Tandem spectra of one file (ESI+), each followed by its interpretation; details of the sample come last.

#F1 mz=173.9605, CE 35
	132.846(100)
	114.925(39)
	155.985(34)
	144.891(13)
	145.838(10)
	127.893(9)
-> Likely inorganic or metal-containing ion. tR 105.5 min.

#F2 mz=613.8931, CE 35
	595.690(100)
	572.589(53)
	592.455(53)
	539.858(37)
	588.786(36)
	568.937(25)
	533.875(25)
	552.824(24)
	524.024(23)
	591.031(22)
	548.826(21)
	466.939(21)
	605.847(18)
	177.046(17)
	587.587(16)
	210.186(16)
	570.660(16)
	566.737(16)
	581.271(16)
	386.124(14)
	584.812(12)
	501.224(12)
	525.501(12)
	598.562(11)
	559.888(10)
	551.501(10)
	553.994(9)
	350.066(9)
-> Likely inorganic or metal-containing ion. tR 105.6 min.

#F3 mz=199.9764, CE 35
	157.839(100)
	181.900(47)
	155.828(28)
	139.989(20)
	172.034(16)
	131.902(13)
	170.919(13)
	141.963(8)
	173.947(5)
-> Likely inorganic or metal-containing ion. tR 105.9 min.

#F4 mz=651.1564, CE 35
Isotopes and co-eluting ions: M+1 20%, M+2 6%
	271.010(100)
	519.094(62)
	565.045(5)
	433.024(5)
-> Ion formula C29H31O17+; adduct and structure open. A better scan would help confirm this. tR 97.4 min.

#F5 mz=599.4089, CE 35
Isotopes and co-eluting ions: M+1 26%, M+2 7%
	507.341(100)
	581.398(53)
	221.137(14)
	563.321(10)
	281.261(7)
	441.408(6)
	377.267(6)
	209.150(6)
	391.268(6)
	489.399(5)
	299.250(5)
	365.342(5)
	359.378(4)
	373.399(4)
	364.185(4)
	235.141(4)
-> Mass differences fit H2O to 581.398. Candidate ion formulas, none certain: C32H59N2O6S+ (77% of fragment height). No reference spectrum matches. tR 105.1 min.

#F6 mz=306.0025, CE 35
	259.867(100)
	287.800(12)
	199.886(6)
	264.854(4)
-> Likely inorganic or metal-containing ion. tR 105.3 min.

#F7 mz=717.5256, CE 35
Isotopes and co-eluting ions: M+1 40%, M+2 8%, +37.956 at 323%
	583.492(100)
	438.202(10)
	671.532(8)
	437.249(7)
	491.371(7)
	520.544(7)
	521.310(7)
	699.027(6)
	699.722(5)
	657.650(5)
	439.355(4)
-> Candidate ion formulas, none certain: C38H73N2O10+ (59% of fragment height). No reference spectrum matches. tR 97.3 min.

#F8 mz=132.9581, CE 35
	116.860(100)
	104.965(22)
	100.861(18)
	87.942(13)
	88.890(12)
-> Likely inorganic or metal-containing ion. The spectrum may be mixed. tR 105.9 min.

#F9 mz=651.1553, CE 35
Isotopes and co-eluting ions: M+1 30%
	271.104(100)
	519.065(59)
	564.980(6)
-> Ion formula C29H31O17+; adduct and structure open. A better scan would help confirm this. tR 105.2 min.

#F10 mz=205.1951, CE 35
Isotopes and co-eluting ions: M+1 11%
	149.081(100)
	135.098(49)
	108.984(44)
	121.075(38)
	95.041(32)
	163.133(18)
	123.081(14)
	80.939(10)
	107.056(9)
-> No confident formula. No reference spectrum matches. tR 101.5 min.

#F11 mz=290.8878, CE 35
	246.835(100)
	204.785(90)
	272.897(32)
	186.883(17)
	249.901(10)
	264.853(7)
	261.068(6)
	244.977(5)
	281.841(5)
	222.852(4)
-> Likely inorganic or metal-containing ion. tR 105.7 min.

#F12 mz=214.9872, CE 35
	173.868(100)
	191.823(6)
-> Likely inorganic or metal-containing ion. tR 105.3 min.

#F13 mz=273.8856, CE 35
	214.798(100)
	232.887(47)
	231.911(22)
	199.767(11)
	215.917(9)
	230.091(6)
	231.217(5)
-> Likely inorganic or metal-containing ion. tR 105.4 min.

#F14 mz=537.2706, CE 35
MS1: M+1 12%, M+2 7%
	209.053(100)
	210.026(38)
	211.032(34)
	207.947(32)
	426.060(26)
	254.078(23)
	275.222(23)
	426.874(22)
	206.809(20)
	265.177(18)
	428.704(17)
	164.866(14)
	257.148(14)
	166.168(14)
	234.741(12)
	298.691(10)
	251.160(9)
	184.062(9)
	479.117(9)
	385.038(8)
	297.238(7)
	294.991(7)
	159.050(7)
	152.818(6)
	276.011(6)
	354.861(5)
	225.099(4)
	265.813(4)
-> Candidate ion formulas, none certain: C23H46N4O4PS2+ (57% of fragment height). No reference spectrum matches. tR 102.8 min.

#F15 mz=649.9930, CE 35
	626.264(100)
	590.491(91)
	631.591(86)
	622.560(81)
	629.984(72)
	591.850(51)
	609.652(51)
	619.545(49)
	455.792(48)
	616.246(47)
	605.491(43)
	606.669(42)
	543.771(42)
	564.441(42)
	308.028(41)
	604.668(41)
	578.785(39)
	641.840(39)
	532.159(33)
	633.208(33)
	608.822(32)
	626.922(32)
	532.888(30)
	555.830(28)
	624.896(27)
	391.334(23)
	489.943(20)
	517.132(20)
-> Likely inorganic or metal-containing ion. tR 105.4 min.

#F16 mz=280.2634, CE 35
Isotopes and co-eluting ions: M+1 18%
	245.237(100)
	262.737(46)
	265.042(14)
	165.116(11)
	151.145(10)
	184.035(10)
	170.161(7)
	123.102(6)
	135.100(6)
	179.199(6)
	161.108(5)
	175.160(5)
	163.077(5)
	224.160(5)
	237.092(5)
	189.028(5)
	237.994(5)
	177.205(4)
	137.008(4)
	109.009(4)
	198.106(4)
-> Ion formula C18H34NO+; adduct and structure open. A better scan would help confirm this. Much of the strong signal is not assigned to this ion. tR 101.3 min.

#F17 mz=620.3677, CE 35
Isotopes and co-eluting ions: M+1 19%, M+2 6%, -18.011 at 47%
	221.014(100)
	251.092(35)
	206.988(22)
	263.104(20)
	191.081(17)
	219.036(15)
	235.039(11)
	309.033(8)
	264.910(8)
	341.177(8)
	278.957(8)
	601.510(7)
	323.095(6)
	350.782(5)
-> Candidate ion formulas, none certain: C29H55N3O9P+ (78% of fragment height). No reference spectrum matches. tR 103.0 min.

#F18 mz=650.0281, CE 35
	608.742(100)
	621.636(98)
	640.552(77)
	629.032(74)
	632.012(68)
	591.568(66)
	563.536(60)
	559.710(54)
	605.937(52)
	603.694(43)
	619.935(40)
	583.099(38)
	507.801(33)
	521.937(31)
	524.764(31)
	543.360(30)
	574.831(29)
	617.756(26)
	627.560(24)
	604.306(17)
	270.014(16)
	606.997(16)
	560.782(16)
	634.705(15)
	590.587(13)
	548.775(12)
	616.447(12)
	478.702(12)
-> Likely inorganic or metal-containing ion. The spectrum may be mixed. tR 105.4 min.

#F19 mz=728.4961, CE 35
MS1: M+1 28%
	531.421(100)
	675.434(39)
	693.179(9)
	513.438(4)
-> Candidate ion formulas, none certain: C39H70NO11+ (73% of fragment height). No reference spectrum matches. tR 102.7 min.

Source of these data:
Listed for the study as a whole: Petroselinum crispum, blank sample
Mass spectrometer: LTQ-FT (Thermo Fisher Scientific)
Sample metadata: organism: Petroselinum crispum; tissue: shoot; cultivar: Paramount; treatment: greenhouse grown, 34S labeled
Project: LC-MS analysis of parsley
